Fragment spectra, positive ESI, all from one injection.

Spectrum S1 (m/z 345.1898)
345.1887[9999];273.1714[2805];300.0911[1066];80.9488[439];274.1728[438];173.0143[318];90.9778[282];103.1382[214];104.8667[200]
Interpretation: Likely formula C15H30O7 ([M+Na]+, ion C15H30NaO7+). This scan alone may not settle the call. It comes off at 175 s.
Chance of each structure for C15H30O7 [M+Na]+: 0.39 CCCCOCCOCCOCCOCCOCCC(=O)O | 0.61 other
Peaks: 273.1714 = C14H25O5+ loss of CH5NaO2 | 345.1887 = C15H30NaO7+ (precursor)

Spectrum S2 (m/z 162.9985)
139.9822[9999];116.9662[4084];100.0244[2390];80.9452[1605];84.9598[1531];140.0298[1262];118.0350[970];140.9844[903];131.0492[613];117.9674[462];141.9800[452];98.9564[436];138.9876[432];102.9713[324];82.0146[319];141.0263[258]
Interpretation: Likely inorganic or metal-containing ion. It comes off at 176 s.

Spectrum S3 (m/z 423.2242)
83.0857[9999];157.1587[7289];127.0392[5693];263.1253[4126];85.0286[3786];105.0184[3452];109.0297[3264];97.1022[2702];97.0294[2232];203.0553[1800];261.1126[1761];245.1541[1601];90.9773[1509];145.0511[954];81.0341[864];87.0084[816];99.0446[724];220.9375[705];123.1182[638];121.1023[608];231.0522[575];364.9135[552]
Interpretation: Tentative composition C19H35O10+. Another ion of the same compound would help confirm this. It comes off at 176 s.
Peaks: 81.0341 = C5H5O+ | 83.0857 = C6H11+ | 85.0286 = C4H5O2+ | 87.0084 = C3H3O3+ | 97.0294 = C5H5O2+ | 97.1022 = C7H13+ | 99.0446 = C5H7O2+ | 105.0184 = C3H5O4+ | 127.0392 = C6H7O3+ | 157.1587 = C10H21O+ | 203.0553 = C8H11O6+ | 245.1541 = C16H21O2+ loss of C3H14O8

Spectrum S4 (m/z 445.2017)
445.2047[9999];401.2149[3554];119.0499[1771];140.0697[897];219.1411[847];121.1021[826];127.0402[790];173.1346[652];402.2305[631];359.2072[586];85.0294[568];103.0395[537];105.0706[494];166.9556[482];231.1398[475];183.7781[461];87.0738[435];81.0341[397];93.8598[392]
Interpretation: Tentative composition C19H34NaO10+. Another ion of the same compound would help confirm this. It comes off at 176 s.
Peaks: 81.0341 = C5H5O+ | 85.0294 = C4H5O2+ | 103.0395 = C4H7O3+ | 105.0706 = C8H9+ | 119.0499 = C8H7O+ | 121.1021 = C9H13+ | 359.2072 = C18H31O7+ loss of CH3NaO3 | 401.2149 = C18H34NaO8+ loss of CO2 | 445.2047 = C19H34NaO10+ (precursor)

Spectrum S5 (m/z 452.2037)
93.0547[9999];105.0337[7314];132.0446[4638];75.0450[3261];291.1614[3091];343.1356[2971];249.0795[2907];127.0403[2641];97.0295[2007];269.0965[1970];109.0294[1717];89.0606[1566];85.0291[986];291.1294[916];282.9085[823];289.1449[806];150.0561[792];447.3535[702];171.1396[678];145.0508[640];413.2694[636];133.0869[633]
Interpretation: Likely formula C21H26N2O8 ([M+NH4]+, ion C21H30N3O8+). This scan alone may not settle the call. It comes off at 177 s.
Chance of each structure for C21H26N2O8 [M+NH4]+: 0.17 O=C(Nc1ccc(Cc2ccc(NC(=O)OCC(O)CO)cc2)cc1)OCC(O)CO (in silico) | 0.05 O=C(Nc1ccc(Cc2ccc(NC(=O)OC(CO)CO)cc2)cc1)OC(CO)CO | 0.78 other
Peaks: 75.0450 = C3H7O2+ | 85.0291 = C4H5O2+ | 89.0606 = C4H9O2+ | 93.0547 = C3H9O3+ | 97.0295 = C5H5O2+ | 105.0337 = C7H5O+ | 109.0294 = C6H5O2+ | 132.0446 = C8H6NO+ | 133.0869 = C6H13O3+ | 269.0965 = C8H17N2O8+ loss of C13H13N | 289.1449 = C17H21O4+ loss of C4H9N3O4 | 291.1614 = C20H21NO+• | 343.1356 = C14H21N3O7+•

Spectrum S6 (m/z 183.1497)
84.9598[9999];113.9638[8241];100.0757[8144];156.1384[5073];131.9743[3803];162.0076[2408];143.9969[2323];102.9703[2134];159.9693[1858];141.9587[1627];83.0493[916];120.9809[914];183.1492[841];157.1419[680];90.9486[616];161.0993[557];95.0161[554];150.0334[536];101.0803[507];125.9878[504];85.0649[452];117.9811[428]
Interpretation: Composition C10H19N2O+; not identified further. This scan alone may not settle the call. Much of the strong signal is not assigned to this ion. It comes off at 177 s.

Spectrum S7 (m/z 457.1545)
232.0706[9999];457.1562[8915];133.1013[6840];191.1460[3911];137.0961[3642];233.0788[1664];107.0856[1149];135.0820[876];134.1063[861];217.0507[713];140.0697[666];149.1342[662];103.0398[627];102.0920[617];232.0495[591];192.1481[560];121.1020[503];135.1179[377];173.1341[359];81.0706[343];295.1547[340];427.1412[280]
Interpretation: Formula candidates: C22H25N4O5S+ (score 0.16, explains 90%). Small ions: 133.1013 C10H13+, 121.1020 C9H13+, 107.0856 C8H11+, 103.0398 C4H7O3+, 102.0920 C5H12NO+. It comes off at 178 s.

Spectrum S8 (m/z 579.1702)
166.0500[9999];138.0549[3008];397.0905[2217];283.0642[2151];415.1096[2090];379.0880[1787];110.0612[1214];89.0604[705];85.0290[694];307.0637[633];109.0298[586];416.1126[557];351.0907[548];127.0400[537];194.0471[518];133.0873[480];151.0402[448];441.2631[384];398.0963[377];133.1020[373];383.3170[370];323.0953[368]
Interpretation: Composition C27H31O14+; not identified further. This scan alone may not settle the call. Much of the strong signal is not assigned to this ion. It comes off at 178 s.

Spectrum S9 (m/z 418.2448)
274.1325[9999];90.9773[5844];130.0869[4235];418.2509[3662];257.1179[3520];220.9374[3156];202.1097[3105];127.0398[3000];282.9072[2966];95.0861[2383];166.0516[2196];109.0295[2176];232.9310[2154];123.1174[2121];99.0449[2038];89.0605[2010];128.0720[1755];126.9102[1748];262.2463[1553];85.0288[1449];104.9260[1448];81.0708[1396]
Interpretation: Small ions: 130.0869 C6H12NO2+, 127.0398 C6H7O3+, 123.1174 C9H15+, 109.0295 C6H5O2+, 99.0449 C5H7O2+, 95.0861 C7H11+, 89.0605 C4H9O2+, 85.0288 C4H5O2+, 81.0708 C6H9+. It comes off at 179 s.

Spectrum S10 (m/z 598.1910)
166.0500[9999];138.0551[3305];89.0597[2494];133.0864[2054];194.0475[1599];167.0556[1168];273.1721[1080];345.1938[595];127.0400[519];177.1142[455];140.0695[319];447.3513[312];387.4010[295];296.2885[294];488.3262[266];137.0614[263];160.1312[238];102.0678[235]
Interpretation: Small ions: 133.0864 C6H13O3+, 127.0400 C6H7O3+, 89.0597 C4H9O2+. It comes off at 180 s.

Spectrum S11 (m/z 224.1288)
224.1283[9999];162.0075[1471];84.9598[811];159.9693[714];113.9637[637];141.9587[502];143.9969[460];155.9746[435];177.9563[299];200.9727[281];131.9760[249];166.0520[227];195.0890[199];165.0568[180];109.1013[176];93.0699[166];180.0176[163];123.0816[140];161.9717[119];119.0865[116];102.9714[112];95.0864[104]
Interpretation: Tentative composition C12H18NO3+. The call may need more than this one scan. It comes off at 180 s.

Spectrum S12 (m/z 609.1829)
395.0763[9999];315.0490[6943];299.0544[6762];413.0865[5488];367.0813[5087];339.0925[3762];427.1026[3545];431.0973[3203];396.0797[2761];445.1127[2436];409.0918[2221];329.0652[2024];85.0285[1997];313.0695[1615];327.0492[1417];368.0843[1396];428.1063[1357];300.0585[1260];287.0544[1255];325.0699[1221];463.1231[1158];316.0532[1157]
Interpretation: Composition C28H33O15+; not identified further. Likely class: Flavonoids. It comes off at 180 s.
Peaks: 85.0285 = C4H5O2+ | 287.0544 = C15H11O6+ | 299.0544 = C16H11O6+ | 313.0695 = C17H13O6+ | 315.0490 = C16H11O7+ | 325.0699 = C18H13O6+ | 327.0492 = C17H11O7+ | 329.0652 = C17H13O7+ | 339.0925 = C12H19O11+ | 367.0813 = C20H15O7+ | 413.0865 = C21H17O9+ loss of C7H16O6 | 427.1026 = C22H19O9+ loss of C6H14O6 | 431.0973 = C21H19O10+ loss of C7H14O5 | 445.1127 = C22H21O10+ loss of C6H12O5 | 463.1231 = C22H23O11+ loss of C6H10O4

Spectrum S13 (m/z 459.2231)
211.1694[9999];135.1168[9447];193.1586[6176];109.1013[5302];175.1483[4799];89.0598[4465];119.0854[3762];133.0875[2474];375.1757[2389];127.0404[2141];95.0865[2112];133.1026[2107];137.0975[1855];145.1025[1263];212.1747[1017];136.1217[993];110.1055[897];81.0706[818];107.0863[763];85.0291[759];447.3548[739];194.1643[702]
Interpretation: [M+H]+ of C22H34O10; a weak lead is CC1=CC(=O)CC(C)(C)C1CCC(C)OC1OC(COC(=O)CC(=O)O)C(O)C(O)C1O or something close to it. Likely class: Fatty Acyls. It comes off at 180 s.
Chance of each structure for C22H34O10 [M+H]+: 0.67 CC1=CC(=O)CC(C)(C)C1CCC(C)OC1OC(COC(=O)CC(=O)O)C(O)C(O)C1O | 0.33 other
Peaks: 81.0706 = C6H9+ | 85.0291 = C4H5O2+ | 89.0598 = C4H9O2+ | 95.0865 = C7H11+ | 107.0863 = C8H11+ | 109.1013 = C8H13+ | 119.0854 = C9H11+ | 135.1168 = C10H15+ | 175.1483 = C13H19+ | 193.1586 = C13H21O+ | 211.1694 = C13H23O2+

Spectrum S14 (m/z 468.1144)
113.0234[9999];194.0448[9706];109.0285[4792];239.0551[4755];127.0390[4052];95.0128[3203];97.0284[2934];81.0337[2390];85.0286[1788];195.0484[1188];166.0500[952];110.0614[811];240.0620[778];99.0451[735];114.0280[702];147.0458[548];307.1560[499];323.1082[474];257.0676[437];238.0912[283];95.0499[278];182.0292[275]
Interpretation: Tentative composition C20H22NO12+. It comes off at 180 s.
Chance of each structure for C20H21NO12 [M+H]+: 0.14 COc1ccc2c(c1)OC(OC1OC(COC(=O)c3ccco3)C(O)C(O)C1O)C(=O)N2O (in silico) | 0.86 other
Peaks: 81.0337 = C5H5O+ | 85.0286 = C4H5O2+ | 95.0128 = C5H3O2+ | 97.0284 = C5H5O2+ | 99.0451 = C5H7O2+ | 109.0285 = C6H5O2+ | 113.0234 = C5H5O3+ | 127.0390 = C6H7O3+ | 166.0500 = C8H8NO3+ | 194.0448 = C9H8NO4+ | 239.0551 = C11H11O6+

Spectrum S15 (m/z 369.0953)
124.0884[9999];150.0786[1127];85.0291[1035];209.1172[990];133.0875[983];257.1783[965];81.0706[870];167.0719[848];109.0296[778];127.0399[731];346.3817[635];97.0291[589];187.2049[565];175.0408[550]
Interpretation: Likely formula C18H18O7 ([M+Na]+, ion C18H18NaO7+). Another ion of the same compound would help confirm this. It comes off at 181 s.
Peaks: 81.0706 = C6H9+ | 85.0291 = C4H5O2+ | 97.0291 = C5H5O2+ | 127.0399 = C6H7O3+

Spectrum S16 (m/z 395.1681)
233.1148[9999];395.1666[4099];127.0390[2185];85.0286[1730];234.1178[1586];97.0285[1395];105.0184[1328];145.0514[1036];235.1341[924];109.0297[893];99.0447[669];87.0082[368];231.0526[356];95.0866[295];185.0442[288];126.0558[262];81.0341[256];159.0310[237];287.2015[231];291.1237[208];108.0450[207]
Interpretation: Tentative composition C18H28NaO8+. It comes off at 183 s.
Peaks: 85.0286 = C4H5O2+ | 97.0285 = C5H5O2+ | 99.0447 = C5H7O2+ | 105.0184 = C3H5O4+ | 127.0390 = C6H7O3+ | 233.1148 = C12H18NaO3+ loss of C6H10O5 | 235.1341 = C14H19O3+ loss of C4H9NaO5 | 395.1666 = C18H28NaO8+ (precursor)

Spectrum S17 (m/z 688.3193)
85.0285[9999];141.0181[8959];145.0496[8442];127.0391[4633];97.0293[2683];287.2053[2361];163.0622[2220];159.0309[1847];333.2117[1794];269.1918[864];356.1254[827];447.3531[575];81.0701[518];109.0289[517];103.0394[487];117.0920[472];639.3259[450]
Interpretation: Tentative composition C32H50NO15+. It comes off at 183 s.
Peaks: 81.0701 = C6H9+ | 85.0285 = C4H5O2+ | 97.0293 = C5H5O2+ | 103.0394 = C4H7O3+ | 109.0289 = C6H5O2+ | 117.0920 = C6H13O2+ | 127.0391 = C6H7O3+ | 141.0181 = C6H5O4+ | 145.0496 = C6H9O4+ | 159.0309 = C9H5NO2+• | 163.0622 = C9H9NO2+• | 269.1918 = C19H25O+

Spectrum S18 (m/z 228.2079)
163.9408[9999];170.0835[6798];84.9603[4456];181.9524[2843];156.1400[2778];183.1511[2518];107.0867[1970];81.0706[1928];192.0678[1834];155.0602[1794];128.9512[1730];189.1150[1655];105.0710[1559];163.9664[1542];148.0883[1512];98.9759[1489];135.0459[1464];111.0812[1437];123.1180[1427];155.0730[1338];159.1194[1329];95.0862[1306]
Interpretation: Tentative composition C12H26N3O+. This scan alone may not settle the call. It comes off at 183 s.

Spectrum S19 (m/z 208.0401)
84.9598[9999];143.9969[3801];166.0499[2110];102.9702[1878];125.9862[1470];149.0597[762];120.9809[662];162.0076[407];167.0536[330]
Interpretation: Likely calcium adduct ion: CaC7H10N3O2+. This scan alone may not settle the call. It comes off at 184 s.

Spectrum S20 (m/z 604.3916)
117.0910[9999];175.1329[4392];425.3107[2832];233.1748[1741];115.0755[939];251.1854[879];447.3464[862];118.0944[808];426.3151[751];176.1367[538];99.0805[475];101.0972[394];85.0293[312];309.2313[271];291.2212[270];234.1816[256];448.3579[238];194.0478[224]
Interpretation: Likely formula C27H54O13 ([M+NH4]+, ion C27H58NO13+). It comes off at 184 s.
Chance of each structure for C27H54O13 [M+NH4]+: 0.14 CC(O)COC(C)COC(C)COC(C)COC(C)COC(C)COC(C)COC1OC(CO)C(O)C(O)C1O (in silico) | 0.04 CC(CO)OCC(C)OCC(C)OCC(C)OCC(C)OCC(C)OCC(C)OC1OC(CO)C(O)C(O)C1O (in silico) | 0.82 other
Peaks: 99.0805 = C6H11O+ | 115.0755 = C6H11O2+ | 117.0910 = C6H13O2+ | 175.1329 = C9H19O3+ | 233.1748 = C12H25O4+ | 251.1854 = C12H27O5+ | 425.3107 = C21H45O8+ loss of C6H13NO5

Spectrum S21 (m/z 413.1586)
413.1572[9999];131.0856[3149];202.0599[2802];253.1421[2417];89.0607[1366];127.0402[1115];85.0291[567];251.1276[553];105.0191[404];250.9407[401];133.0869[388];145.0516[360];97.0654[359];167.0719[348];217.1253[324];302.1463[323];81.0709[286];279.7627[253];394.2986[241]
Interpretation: Tentative composition C21H26NaO7+. It comes off at 185 s.
Peaks: 81.0709 = C6H9+ | 85.0291 = C4H5O2+ | 89.0607 = C4H9O2+ | 97.0654 = C6H9O+ | 105.0191 = C3H5O4+ | 131.0856 = C10H11+ | 133.0869 = C6H13O3+ | 202.0599 = C10H11NaO3+• | 251.1276 = C14H19O4+ loss of C7H7NaO3 | 413.1572 = C21H26NaO7+ (precursor)

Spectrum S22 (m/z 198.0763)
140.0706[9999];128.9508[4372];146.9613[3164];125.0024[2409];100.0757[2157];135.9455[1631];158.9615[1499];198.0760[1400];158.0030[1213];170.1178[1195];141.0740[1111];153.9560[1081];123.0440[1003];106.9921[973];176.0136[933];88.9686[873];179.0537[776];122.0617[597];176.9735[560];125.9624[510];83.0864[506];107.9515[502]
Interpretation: Tentative composition C9H12NO4+. The call may need more than this one scan. Much of the strong signal is not assigned to this ion. It comes off at 187 s.

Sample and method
Sample origin: Zea mays
Instrument: Q-Exactive
Preparation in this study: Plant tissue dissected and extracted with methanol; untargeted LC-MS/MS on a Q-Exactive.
Material: corn plant tissue
Treatment: untreated control
Extract: methanol
Dataset: Corn-Bacillus Interaction V
